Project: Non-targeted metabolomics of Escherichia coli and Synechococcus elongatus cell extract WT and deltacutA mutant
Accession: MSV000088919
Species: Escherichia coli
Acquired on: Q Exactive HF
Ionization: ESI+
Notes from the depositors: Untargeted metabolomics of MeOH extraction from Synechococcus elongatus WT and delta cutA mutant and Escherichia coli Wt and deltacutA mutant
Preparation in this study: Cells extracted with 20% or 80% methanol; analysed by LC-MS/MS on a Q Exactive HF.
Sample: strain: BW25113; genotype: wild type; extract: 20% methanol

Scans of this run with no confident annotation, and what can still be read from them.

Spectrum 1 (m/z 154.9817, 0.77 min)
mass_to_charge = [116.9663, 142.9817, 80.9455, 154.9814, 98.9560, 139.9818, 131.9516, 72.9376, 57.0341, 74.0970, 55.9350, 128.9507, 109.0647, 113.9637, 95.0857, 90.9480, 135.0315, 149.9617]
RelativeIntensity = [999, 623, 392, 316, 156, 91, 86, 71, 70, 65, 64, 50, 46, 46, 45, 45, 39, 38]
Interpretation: Reads as inorganic or metal-containing ion. Estimated probability 0.80.

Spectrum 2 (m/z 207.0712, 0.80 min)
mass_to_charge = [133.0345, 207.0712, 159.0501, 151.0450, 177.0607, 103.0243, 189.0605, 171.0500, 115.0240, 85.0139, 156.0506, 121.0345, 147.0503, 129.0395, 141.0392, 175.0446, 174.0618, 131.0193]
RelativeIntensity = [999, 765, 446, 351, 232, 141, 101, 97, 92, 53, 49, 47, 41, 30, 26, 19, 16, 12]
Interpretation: Losses from the precursor: H2O to 189.0605, CH2O to 177.0607.

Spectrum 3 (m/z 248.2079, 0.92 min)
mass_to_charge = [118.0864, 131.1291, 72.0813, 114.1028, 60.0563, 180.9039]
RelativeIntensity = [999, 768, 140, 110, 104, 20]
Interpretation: Ranked ion formulas (unconfirmed): C10H26N5O2+, score 0.55. The first would be C10H25N5O2 as [M+H]+. If C10H26N5O2+: peaks explained: 131.1291 C5H15N4+, 118.0864 C5H12NO2+, 114.1028 C5H12N3+, 72.0813 C4H10N+.

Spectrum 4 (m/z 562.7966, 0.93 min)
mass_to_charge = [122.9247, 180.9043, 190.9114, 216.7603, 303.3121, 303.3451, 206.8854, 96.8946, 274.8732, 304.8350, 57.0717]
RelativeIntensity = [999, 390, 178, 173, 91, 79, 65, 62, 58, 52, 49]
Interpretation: Reads as inorganic or metal-containing ion. Estimated probability 0.65.

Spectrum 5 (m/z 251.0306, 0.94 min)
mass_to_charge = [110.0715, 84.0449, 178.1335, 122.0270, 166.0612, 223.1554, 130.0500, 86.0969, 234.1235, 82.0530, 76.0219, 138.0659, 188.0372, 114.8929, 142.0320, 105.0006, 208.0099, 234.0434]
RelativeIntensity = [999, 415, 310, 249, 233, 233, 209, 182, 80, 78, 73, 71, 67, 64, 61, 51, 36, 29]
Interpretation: No confident match or formula.

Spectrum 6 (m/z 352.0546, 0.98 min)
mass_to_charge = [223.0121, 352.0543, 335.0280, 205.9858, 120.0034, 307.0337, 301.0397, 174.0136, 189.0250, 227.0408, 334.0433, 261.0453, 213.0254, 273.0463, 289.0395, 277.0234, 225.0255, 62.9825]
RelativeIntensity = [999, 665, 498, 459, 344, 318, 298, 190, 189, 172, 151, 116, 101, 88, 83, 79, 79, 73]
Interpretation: Losses from the precursor: NH3 to 335.0280, CH3NO to 307.0337, C5H7NO3 to 223.0121.

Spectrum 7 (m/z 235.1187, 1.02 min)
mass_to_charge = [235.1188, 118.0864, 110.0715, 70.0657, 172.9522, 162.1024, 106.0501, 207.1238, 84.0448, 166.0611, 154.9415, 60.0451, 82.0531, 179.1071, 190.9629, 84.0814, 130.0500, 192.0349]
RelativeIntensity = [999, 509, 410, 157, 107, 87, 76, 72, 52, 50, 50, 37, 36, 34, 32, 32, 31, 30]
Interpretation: Likely Cyclo(his-pro), O=C1C(Cc2cnc[nH]2)N=C(O)C2CCCN12 (C11H14N4O2, [M+H]+). Likely class: Carboxylic acids and derivatives. Estimated probability 0.71.
Peak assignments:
  60.0451 C2H6NO+
  70.0657 C4H8N+ pyrrolinium (proline/pyrrolidine immonium)
  84.0448 C4H6NO+
  84.0814 C5H10N+
  110.0715 C5H8N3+ histidine immonium
  118.0864 C5H12NO2+
  162.1024 C9H12N3+ (loss of C2H3NO2)
  166.0611 C7H8N3O2+ (loss of C4H7N)
  207.1238 C10H15N4O+ (loss of CO)
  235.1188 C11H15N4O2+ precursor
Structure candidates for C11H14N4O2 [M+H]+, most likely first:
  Cyclo(his-pro), O=C1C(Cc2cnc[nH]2)N=C(O)C2CCCN12 0.71
  none of these 0.29

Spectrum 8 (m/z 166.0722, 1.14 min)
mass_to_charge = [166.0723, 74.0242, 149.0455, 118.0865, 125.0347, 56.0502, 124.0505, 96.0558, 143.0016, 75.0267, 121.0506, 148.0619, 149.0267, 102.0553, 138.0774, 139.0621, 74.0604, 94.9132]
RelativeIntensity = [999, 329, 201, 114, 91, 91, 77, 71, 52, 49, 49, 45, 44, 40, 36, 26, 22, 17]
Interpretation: Likely formula C6H7N5O ([M+H]+, ion C6H8N5O+).
